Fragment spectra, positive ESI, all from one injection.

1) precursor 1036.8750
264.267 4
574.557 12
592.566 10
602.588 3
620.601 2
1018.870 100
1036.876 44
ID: Ion C62H118NO10+, likely [M+H]+ of C62H117NO10; structure open. tR 572 s.

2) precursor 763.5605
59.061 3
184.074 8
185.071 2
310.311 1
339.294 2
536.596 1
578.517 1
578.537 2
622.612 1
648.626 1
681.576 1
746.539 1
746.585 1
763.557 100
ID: Ion C40H80N2O9P+, likely [M+NH4]+ of C40H76NO9P; structure open. Confidence 0.73. tR 529 s.
Annotated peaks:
763.557 = C40H80N2O9P+ precursor
681.576 = C40H77N2O6+ loss of H3O3P
310.311 = C20H40NO+
185.071 = C11H9N2O+
184.074 = C5H15NO4P+
59.061 = C2H7N2+

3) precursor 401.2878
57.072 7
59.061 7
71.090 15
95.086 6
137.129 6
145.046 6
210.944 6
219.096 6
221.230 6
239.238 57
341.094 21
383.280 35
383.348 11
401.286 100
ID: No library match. No confident formula. By mass alone: 95.086 C7H11+, 59.061 C2H7N2+. tR 580 s.

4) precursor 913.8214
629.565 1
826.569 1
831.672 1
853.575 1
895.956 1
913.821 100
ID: Ion formula C57H110NaO6+; adduct and structure open. This ion alone may not settle the call. tR 676 s.

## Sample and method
Sample origin: Mus musculus
Study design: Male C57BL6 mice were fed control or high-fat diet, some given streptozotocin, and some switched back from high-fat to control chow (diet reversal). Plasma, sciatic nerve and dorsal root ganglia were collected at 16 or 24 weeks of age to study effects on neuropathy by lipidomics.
Sample metadata: material: dorsal root ganglia; treatment: high-fat diet plus streptozotocin, diet reversed to control; strain: C57BL/6; time: 24 weeks of age
Study: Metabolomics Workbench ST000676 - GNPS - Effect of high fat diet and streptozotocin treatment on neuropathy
